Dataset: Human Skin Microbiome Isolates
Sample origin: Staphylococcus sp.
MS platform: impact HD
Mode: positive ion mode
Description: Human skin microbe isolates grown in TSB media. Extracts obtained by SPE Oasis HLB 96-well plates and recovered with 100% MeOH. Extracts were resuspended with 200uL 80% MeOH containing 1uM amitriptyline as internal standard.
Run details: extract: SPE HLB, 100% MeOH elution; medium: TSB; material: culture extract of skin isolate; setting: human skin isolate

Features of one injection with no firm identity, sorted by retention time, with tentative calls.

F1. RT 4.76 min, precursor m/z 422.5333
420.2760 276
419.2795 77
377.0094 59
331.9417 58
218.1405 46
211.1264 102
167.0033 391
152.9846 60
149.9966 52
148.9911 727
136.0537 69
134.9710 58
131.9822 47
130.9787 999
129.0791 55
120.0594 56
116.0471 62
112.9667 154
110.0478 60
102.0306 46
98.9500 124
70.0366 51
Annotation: Likely inorganic or metal-containing ion. Estimated probability 0.80.

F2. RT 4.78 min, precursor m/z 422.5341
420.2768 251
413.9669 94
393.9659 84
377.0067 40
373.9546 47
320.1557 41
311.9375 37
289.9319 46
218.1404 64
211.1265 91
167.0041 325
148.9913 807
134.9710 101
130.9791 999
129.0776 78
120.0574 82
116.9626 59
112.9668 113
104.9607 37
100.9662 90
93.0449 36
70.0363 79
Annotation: Likely inorganic or metal-containing ion. Estimated probability 0.80.

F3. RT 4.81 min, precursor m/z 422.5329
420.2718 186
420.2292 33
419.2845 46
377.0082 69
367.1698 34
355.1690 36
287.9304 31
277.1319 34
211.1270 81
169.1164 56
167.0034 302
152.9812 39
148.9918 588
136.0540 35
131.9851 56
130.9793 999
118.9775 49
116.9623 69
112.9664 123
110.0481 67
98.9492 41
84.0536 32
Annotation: Likely inorganic or metal-containing ion. Estimated probability 0.80.

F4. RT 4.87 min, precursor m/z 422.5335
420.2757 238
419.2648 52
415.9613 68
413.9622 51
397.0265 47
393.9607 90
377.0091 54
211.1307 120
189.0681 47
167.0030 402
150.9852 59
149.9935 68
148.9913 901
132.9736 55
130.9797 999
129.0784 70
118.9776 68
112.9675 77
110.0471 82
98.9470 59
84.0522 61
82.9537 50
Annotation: Likely inorganic or metal-containing ion. Estimated probability 0.80.

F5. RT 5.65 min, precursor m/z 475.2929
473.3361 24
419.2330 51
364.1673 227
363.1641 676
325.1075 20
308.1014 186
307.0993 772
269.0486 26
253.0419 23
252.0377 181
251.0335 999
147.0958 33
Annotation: Ion formula probably C26H35N8O+. Another ion of the same compound would help confirm this.

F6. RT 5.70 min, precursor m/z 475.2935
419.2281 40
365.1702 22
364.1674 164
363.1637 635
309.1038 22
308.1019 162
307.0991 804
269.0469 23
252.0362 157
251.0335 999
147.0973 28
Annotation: Ion formula probably C26H35N8O+. Another ion of the same compound would help confirm this. Some main peaks are unassigned, so the spectrum may be mixed.

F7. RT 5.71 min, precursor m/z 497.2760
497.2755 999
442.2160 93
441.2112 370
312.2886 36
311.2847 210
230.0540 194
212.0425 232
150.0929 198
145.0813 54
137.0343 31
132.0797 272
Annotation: Ion formula probably C26H34N8NaO+. This scan alone may not settle the call.

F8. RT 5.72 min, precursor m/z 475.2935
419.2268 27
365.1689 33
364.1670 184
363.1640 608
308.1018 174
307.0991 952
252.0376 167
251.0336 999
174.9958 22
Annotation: Ion formula probably C26H35N8O+. Another ion of the same compound would help confirm this. Some main peaks are unassigned, so the spectrum may be mixed.

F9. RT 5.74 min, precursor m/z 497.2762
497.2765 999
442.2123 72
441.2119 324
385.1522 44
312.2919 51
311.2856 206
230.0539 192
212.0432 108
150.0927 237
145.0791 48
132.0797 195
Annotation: Ion formula probably C27H37N4O5+. This scan alone may not settle the call.

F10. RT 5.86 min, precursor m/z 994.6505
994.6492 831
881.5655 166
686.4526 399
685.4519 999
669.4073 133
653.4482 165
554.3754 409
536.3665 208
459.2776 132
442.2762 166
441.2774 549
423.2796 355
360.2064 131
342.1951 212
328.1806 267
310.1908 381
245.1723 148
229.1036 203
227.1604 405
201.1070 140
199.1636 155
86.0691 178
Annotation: Formula: undetermined. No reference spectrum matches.

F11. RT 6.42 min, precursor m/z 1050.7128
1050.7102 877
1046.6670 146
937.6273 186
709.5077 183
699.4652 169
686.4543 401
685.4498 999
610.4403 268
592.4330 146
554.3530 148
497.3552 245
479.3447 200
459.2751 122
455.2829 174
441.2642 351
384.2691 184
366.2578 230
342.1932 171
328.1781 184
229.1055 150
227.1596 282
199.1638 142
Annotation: Formula: undetermined. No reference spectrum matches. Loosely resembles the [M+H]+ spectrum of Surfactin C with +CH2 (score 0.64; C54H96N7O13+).

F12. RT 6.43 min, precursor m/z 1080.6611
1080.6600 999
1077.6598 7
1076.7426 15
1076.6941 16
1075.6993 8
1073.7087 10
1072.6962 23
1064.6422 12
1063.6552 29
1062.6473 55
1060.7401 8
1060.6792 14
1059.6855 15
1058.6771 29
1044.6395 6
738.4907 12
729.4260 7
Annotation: Neutral losses: H2O to 1062.6473, 2 H2O to 1044.6395. Formula: undetermined. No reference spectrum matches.

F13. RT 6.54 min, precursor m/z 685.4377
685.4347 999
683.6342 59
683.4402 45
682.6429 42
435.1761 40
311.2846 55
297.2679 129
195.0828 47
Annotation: Ion formula probably C42H63NaO4P+. This scan alone may not settle the call.

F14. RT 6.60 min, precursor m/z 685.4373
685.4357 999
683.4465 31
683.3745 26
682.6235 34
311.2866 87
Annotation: Ion formula probably C42H63NaO4P+. This scan alone may not settle the call.

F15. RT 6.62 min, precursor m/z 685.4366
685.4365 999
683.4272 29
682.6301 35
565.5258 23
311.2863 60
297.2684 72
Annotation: Ion formula probably C42H63NaO4P+. This scan alone may not settle the call. Estimated probability 0.77.

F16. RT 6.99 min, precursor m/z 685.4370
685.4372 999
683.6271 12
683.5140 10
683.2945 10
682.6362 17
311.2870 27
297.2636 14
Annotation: Composition C42H63NaO4P+; not identified further. Another ion of the same compound would help confirm this.

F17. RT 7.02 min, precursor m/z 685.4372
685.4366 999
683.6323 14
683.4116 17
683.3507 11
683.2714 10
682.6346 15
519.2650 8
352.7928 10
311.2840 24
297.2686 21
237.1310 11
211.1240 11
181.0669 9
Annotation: Ion formula probably C37H67O7P2+. This scan alone may not settle the call.

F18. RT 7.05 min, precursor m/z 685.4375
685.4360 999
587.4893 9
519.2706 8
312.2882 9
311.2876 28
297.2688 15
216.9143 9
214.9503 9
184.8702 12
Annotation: Ion formula probably C37H67O7P2+. This scan alone may not settle the call.

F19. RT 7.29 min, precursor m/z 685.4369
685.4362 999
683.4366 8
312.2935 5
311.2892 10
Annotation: Ion formula probably C37H67O7P2+. This scan alone may not settle the call.

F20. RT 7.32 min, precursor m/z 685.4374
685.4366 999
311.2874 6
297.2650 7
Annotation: Ion formula probably C37H67O7P2+. This scan alone may not settle the call.

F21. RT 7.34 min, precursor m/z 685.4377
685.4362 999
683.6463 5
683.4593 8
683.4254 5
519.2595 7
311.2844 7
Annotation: Ion formula probably C37H67O7P2+. This scan alone may not settle the call.

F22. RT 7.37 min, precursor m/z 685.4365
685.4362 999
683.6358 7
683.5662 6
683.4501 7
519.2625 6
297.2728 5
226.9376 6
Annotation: Composition C42H63NaO4P+; not identified further. Another ion of the same compound would help confirm this.
